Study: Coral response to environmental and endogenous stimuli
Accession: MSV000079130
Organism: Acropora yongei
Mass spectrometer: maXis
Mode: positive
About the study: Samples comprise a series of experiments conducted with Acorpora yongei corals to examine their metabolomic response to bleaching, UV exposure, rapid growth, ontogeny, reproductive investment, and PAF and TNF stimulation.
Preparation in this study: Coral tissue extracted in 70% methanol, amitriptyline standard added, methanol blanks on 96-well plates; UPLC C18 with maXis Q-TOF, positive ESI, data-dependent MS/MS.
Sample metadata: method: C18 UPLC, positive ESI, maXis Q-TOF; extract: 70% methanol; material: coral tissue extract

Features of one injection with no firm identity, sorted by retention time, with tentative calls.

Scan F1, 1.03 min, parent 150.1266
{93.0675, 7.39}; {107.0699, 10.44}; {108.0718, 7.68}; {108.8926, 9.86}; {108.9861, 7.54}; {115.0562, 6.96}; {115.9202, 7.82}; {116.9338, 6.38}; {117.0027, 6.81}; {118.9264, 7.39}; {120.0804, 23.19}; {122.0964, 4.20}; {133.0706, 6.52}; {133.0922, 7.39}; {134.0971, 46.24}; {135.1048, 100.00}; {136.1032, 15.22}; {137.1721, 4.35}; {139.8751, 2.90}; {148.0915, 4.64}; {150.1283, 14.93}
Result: Best ion formula, uncertain: C10H16N+. A better scan would help confirm this.
Peak assignments: 120.0804 C8H10N+; 122.0964 C8H12N+; 134.0971 C9H12N+; 150.1283 C10H16N+ precursor

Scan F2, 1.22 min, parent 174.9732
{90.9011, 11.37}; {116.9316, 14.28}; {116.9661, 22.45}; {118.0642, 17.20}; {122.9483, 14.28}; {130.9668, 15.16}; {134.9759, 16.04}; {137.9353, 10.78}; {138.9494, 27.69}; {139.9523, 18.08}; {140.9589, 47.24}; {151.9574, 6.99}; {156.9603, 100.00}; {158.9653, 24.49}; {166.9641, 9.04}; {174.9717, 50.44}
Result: Likely inorganic or metal-containing ion. A better scan would help confirm this.

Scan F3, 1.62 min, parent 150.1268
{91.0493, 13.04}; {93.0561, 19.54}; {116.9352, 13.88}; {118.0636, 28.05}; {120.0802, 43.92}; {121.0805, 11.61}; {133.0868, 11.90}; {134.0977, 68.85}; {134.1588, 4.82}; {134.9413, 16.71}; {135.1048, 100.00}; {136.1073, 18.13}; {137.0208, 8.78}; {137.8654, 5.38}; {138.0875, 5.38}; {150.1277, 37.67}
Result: Best ion formula, uncertain: C10H16N+. A better scan would help confirm this.
Peak assignments: 120.0802 C8H10N+; 134.0977 C9H12N+; 150.1277 C10H16N+ precursor

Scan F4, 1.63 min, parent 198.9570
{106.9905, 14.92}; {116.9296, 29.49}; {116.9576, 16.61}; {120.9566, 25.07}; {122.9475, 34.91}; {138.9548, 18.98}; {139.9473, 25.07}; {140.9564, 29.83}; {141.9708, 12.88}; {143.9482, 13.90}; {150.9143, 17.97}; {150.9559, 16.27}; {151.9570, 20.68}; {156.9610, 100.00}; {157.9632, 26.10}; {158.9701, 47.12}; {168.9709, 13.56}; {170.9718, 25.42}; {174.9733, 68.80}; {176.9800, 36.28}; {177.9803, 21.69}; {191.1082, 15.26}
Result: Likely inorganic or metal-containing ion. A better scan would help confirm this.

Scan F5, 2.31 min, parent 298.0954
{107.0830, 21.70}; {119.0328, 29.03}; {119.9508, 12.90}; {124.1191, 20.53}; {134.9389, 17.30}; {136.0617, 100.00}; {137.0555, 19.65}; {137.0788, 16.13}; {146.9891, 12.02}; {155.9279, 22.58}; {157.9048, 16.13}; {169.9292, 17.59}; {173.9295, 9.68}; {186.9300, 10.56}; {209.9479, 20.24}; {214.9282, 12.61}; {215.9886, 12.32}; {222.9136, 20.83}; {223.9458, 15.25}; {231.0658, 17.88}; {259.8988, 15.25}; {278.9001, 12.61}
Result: Best ion formula, uncertain: C11H16N5O3S+. A better scan would help confirm this.

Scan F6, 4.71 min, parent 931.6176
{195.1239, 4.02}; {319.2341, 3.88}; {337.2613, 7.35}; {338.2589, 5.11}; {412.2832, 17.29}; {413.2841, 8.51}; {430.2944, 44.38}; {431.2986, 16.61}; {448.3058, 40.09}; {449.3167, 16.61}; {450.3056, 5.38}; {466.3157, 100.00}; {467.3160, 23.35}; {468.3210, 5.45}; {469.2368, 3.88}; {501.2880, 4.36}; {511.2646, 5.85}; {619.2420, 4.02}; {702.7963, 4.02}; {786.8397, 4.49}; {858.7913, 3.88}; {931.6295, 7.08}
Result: Best ion formula, uncertain: C52H87N2O12+.
Peak assignments: 195.1239 C8H19O5+; 412.2832 C26H38NO3+; 430.2944 C26H40NO4+; 448.3058 C26H42NO5+; 450.3056 C22H44NO8+; 931.6295 C52H87N2O12+ precursor

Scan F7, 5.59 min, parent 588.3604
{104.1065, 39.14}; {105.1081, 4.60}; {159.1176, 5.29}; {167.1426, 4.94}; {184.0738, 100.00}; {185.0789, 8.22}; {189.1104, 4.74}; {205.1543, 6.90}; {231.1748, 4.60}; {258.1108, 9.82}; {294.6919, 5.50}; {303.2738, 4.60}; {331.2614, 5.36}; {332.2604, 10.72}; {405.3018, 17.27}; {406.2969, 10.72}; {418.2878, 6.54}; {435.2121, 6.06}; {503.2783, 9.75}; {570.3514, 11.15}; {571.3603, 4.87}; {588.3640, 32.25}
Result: Likely formula C30H54NO8P ([M+H]+, ion C30H55NO8P+). Class: Glycerophospholipids.
Peak assignments: 104.1065 C5H14NO+; 159.1176 C12H15+; 167.1426 C11H19O+; 189.1104 C9H17O4+; 231.1748 C16H23O+; 331.2614 C22H35O2+; 332.2604 C21H34NO2+; 405.3018 C25H41O4+; 406.2969 C24H40NO4+; 435.2121 C20H36O8P+; 503.2783 C25H44O8P+; 570.3514 C30H53NO7P+; 588.3640 C30H55NO8P+ precursor

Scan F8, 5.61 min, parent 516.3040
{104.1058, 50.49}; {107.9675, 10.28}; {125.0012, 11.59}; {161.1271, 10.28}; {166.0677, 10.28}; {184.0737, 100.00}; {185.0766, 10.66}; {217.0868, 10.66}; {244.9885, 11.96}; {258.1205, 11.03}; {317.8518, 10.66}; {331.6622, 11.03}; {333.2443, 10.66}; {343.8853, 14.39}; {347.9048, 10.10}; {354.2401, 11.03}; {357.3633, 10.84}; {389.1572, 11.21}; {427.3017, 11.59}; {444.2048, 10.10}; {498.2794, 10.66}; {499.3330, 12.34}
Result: Tentatively the lipid LPC 18:4 (C26H46NO7P, [M+H]+).
Peak assignments: 104.1058 C5H14NO+; 125.0012 C2H6O4P+; 217.0868 C13H13O3+; 333.2443 C21H33O3+

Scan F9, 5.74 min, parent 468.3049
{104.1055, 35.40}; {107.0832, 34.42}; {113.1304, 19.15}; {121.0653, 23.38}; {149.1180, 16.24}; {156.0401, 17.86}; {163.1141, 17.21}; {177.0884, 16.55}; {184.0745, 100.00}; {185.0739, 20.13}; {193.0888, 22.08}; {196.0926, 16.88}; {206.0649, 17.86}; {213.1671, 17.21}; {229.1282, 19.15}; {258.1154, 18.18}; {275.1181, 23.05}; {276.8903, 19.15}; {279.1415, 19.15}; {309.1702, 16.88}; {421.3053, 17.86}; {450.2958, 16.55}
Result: Best ion formula, uncertain: C22H47NO7P+.

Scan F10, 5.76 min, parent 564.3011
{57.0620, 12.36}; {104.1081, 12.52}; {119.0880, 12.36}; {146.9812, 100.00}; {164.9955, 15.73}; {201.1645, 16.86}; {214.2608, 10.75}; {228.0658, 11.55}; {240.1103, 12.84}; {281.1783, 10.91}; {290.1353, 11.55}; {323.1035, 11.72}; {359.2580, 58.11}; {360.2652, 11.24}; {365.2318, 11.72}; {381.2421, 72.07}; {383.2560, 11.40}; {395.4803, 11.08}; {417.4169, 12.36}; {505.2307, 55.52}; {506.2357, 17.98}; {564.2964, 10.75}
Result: Tentatively the lipid LPC 20:5 (C28H48NO7P, [M+Na]+).
Peak assignments: 104.1081 C5H14NO+; 146.9812 C2H5NaO4P+; 201.1645 C15H21+; 228.0658 C13H10NO3+; 505.2307 C25H39NaO7P+

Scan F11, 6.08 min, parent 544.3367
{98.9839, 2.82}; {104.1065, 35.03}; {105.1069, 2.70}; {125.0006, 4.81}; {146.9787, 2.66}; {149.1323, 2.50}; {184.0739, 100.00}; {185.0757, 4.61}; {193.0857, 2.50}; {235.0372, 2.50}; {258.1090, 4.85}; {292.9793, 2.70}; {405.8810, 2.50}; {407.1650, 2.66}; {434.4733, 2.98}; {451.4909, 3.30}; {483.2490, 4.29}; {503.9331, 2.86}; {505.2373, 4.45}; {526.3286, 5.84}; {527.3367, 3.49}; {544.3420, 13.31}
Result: Likely formula C28H50NO7P ([M+H]+, ion C28H51NO7P+). A better scan would help confirm this.
Peak assignments: 104.1065 C5H14NO+; 125.0006 C2H6O4P+; 258.1090 C8H21NO6P+; 526.3286 C28H49NO6P+; 544.3420 C28H51NO7P+ precursor

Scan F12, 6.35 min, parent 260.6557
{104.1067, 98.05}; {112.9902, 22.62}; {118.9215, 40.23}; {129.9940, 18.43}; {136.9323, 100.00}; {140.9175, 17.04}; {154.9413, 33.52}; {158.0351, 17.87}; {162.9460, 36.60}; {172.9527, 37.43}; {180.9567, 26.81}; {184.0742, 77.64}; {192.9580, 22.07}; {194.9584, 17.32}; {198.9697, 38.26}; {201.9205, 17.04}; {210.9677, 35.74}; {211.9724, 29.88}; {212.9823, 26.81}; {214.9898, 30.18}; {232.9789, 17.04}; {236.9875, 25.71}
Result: Likely inorganic or metal-containing ion. A better scan would help confirm this.

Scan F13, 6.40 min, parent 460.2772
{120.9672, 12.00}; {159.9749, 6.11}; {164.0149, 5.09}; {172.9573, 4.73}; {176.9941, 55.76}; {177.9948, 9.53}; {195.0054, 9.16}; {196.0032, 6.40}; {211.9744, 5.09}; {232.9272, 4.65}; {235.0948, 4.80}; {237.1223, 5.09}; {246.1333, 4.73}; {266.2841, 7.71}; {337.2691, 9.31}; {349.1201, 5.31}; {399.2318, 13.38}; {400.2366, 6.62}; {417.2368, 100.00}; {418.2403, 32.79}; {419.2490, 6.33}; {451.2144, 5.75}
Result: Tentatively the lipid LPE O-16:1 (C21H44NO6P, [M+Na]+).
Peak assignments: 120.9672 C2H2O4P+; 266.2841 C18H36N+; 337.2691 C19H38NaO3+; 417.2368 C19H39NaO6P+; 419.2490 C19H41NaO6P+

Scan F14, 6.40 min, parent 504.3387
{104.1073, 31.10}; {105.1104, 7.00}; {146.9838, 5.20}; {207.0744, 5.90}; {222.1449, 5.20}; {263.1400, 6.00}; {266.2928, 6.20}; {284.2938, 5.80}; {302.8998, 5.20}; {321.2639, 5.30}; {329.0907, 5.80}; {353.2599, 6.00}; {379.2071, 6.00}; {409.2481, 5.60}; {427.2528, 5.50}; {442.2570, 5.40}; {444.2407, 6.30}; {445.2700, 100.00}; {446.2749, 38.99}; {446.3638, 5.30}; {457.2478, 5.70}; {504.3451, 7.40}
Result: Best ion formula, uncertain: C24H52NNaO6P+.
Peak assignments: 104.1073 C5H14NO+; 146.9838 C4H4O4P+; 207.0744 C6H17NaO4P+; 284.2938 C18H38NO+; 445.2700 C21H43NaO6P+; 504.3451 C24H52NNaO6P+ precursor

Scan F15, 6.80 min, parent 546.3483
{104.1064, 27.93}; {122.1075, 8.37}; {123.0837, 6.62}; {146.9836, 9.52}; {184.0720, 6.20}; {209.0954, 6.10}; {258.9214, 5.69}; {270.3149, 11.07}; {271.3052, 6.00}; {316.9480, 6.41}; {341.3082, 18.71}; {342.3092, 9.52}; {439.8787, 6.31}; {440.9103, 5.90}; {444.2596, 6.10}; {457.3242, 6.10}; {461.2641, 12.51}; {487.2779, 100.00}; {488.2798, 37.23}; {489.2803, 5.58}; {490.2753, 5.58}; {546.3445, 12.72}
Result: Tentatively the lipid LPC 18:0 (C26H54NO7P, [M+Na]+).
Peak assignments: 104.1064 C5H14NO+; 270.3149 C18H40N+; 457.3242 C22H50O7P+; 461.2641 C21H43NaO7P+; 487.2779 C23H45NaO7P+

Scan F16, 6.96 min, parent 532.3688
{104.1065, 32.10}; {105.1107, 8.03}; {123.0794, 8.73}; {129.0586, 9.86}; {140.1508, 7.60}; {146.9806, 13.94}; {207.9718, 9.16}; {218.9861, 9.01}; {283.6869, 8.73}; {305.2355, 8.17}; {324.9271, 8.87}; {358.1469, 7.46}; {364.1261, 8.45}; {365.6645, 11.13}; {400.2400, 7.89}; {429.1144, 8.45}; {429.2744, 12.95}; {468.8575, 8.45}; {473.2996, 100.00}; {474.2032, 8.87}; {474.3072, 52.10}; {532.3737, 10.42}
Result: Tentatively the lipid LPC O-18:0 (C26H56NO6P, [M+Na]+).
Peak assignments: 104.1065 C5H14NO+; 146.9806 C2H5NaO4P+; 429.2744 C21H43NaO5P+; 473.2996 C23H47NaO6P+; 532.3737 C26H56NNaO6P+ precursor

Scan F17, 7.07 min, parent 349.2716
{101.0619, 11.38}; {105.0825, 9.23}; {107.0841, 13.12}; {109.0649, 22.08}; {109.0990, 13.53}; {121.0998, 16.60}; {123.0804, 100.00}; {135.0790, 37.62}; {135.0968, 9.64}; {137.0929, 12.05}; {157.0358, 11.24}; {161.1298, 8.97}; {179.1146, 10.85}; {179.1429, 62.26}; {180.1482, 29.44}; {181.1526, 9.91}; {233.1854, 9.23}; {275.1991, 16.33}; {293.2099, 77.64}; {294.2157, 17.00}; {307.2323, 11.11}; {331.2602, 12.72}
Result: Best ion formula, uncertain: C22H37O3+.
Structure candidates for C22H36O3 [M+H]+, most likely first: 0.14 12,15-Epoxy-13,14-dimethyleicosa-10,12,14-trienoic acid, CCCCCc1oc(C=CCCCCCCCCC(=O)O)c(C)c1C; 0.08 CCCC=Cc1oc(CCCCCCCCCCC(=O)O)c(C)c1C; 0.78 not listed
Peak assignments: 107.0841 C8H11+; 109.0649 C7H9O+; 121.0998 C9H13+; 123.0804 C8H11O+; 135.0790 C9H11O+; 179.1429 C12H19O+; 275.1991 C18H27O2+; 293.2099 C18H29O3+; 331.2602 C22H35O2+

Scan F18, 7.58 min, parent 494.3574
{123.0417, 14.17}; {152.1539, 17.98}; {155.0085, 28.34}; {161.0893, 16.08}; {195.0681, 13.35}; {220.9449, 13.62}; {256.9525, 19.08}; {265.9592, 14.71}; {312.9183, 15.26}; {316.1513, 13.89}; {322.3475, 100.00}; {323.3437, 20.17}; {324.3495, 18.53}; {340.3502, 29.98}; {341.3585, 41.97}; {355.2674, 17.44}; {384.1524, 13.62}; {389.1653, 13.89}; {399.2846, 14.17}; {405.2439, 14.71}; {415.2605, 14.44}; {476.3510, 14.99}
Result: Best ion formula, uncertain: C25H53NO6P+. A better scan would help confirm this. Some main peaks are unassigned, so the spectrum may be mixed.

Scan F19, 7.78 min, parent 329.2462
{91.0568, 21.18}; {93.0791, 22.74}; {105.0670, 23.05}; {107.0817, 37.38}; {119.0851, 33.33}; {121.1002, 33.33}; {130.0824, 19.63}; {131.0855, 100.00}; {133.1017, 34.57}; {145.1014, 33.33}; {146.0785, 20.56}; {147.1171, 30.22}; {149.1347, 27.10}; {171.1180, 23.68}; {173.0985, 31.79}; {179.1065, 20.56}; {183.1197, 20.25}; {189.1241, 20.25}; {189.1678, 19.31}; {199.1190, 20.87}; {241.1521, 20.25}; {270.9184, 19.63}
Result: Best ion formula, uncertain: C22H33O2+. Some main peaks are unassigned, so the spectrum may be mixed.

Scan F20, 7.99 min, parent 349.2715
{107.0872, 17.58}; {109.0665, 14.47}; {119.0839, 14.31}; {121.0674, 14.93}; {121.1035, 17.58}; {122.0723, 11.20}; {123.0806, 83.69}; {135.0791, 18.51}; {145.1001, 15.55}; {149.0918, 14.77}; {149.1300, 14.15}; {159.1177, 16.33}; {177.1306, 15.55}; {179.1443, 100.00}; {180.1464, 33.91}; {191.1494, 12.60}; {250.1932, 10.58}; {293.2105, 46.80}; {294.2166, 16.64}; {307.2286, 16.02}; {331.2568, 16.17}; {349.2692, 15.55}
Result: Best ion formula, uncertain: C22H37O3+.
Structure candidates for C22H36O3 [M+H]+, most likely first: 0.17 CCCC=Cc1oc(CCCCCCCCCCC(=O)O)c(C)c1C; 0.09 12,15-Epoxy-13,14-dimethyleicosa-10,12,14-trienoic acid, CCCCCc1oc(C=CCCCCCCCCC(=O)O)c(C)c1C; 0.74 not listed
Peak assignments: 107.0872 C8H11+; 109.0665 C7H9O+; 119.0839 C9H11+; 123.0806 C8H11O+; 135.0791 C9H11O+; 145.1001 C11H13+; 159.1177 C12H15+; 179.1443 C12H19O+; 293.2105 C18H29O3+; 307.2286 C19H31O3+

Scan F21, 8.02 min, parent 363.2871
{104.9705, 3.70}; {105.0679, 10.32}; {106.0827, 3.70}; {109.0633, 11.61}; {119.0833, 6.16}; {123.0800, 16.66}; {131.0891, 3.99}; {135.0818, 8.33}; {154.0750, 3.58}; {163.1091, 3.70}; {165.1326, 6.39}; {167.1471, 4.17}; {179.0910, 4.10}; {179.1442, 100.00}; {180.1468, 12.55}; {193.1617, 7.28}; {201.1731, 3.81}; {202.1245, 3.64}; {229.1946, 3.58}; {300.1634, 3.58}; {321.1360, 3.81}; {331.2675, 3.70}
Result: Best ion formula, uncertain: C23H39O3+. A better scan would help confirm this.
Peak assignments: 105.0679 C8H9+; 109.0633 C7H9O+; 123.0800 C8H11O+; 135.0818 C9H11O+; 179.1442 C12H19O+

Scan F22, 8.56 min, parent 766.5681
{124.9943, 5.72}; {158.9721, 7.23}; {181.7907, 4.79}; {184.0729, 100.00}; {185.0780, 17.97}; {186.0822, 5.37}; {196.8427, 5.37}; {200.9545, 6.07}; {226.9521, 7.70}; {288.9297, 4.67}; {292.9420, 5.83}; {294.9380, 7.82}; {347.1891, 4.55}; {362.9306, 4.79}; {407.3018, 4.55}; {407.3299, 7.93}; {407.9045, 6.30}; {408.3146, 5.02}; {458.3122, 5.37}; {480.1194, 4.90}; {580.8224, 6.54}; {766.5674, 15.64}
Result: Best ion formula, uncertain: C44H81NO7P+. Class: Glycerophospholipids.
Peak assignments: 184.0729 C5H15NO4P+; 766.5674 C44H81NO7P+ precursor
